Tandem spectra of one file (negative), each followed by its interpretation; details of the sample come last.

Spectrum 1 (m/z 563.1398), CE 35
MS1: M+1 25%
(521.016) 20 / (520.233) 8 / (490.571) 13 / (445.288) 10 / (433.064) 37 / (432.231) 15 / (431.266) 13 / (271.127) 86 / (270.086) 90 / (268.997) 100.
Composition C26H27O14-; not identified further. This scan alone may not settle the call. Some main peaks are unassigned, so the spectrum may be mixed. Elutes at 6324 s.

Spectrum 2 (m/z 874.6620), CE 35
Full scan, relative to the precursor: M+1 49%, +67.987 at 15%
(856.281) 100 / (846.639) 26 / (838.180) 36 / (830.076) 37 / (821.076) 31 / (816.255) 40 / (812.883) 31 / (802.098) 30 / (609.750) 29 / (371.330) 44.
Best ion formula, uncertain: C48H92NO12-. Some main peaks are unassigned, so the spectrum may be mixed. Elutes at 6285 s.

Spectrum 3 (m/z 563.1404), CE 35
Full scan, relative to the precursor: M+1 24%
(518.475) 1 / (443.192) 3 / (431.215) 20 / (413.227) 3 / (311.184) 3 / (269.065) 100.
Best ion formula, uncertain: C26H27O14-. This scan alone may not settle the call. Elutes at 6306 s.

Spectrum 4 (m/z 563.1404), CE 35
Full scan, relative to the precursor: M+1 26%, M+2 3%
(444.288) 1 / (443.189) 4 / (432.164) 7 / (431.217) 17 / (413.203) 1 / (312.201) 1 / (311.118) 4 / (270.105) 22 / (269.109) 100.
Best ion formula, uncertain: C26H27O14-. This scan alone may not settle the call. Some main peaks are unassigned, so the spectrum may be mixed. Elutes at 6309 s.

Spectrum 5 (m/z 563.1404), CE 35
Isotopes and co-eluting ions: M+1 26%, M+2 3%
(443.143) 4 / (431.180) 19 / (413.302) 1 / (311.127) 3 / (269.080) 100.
Best ion formula, uncertain: C26H27O14-. This scan alone may not settle the call. Elutes at 6309 s.

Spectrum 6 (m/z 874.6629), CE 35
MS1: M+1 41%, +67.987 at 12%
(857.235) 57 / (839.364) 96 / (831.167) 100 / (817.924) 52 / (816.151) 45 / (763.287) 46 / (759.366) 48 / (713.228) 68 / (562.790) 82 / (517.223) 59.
Best ion formula, uncertain: C48H92NO12-. Some main peaks are unassigned, so the spectrum may be mixed. Elutes at 6297 s.

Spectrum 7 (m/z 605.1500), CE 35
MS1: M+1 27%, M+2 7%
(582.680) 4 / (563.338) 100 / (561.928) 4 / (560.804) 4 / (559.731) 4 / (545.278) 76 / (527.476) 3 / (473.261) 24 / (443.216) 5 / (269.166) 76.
Best ion formula, uncertain: C28H29O15-. This scan alone may not settle the call. Some main peaks are unassigned, so the spectrum may be mixed. Elutes at 6314 s.

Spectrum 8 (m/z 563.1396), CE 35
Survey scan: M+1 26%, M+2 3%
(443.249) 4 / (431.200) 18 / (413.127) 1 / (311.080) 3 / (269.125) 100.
Best ion formula, uncertain: C26H27O14-. This scan alone may not settle the call. Elutes at 6311 s.

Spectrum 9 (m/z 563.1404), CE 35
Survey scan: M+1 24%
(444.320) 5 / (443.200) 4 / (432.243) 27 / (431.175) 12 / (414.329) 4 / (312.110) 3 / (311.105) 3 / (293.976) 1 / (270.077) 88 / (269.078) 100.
Best ion formula, uncertain: C26H27O14-. This scan alone may not settle the call. Some main peaks are unassigned, so the spectrum may be mixed. Elutes at 6307 s.

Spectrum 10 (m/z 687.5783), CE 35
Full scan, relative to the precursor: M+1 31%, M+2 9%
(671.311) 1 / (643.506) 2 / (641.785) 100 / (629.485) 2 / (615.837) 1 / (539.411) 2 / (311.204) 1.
Likely inorganic or metal-containing ion. Elutes at 6291 s.

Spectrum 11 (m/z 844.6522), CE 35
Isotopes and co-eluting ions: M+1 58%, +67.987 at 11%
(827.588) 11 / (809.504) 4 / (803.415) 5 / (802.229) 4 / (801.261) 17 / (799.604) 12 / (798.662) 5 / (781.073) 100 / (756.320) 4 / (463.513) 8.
Best ion formula, uncertain: C47H90NO11-. Some main peaks are unassigned, so the spectrum may be mixed. Elutes at 6286 s.

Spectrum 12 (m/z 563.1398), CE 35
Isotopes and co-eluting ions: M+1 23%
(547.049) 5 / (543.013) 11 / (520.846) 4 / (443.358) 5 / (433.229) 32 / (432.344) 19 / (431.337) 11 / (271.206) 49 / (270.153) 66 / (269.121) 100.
Best ion formula, uncertain: C26H27O14-. This scan alone may not settle the call. Some main peaks are unassigned, so the spectrum may be mixed. Elutes at 6317 s.

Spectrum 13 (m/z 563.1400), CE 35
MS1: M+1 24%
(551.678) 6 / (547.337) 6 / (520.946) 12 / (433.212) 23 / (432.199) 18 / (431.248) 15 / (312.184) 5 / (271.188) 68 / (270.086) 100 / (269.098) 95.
Best ion formula, uncertain: C26H27O14-. This scan alone may not settle the call. Some main peaks are unassigned, so the spectrum may be mixed. Elutes at 6320 s.

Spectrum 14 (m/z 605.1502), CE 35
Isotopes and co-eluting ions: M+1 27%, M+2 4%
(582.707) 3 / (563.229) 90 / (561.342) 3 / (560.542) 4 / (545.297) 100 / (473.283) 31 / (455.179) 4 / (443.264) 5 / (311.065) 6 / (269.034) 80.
Best ion formula, uncertain: C28H29O15-. This scan alone may not settle the call. Some main peaks are unassigned, so the spectrum may be mixed. Elutes at 6312 s.

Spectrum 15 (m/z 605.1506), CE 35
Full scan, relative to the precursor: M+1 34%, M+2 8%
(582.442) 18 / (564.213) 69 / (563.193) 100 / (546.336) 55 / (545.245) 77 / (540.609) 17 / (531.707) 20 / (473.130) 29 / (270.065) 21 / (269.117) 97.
Best ion formula, uncertain: C28H29O15-. Some main peaks are unassigned, so the spectrum may be mixed. Elutes at 6321 s.

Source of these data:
Listed for the study as a whole: Petroselinum crispum, blank sample
MS platform: LTQ-FT (Thermo Fisher Scientific)
Sample: tissue: root; treatment: cultivation shelf grown, 34S labeled; cultivar: Paramount
Data set: LC-MS analysis of parsley
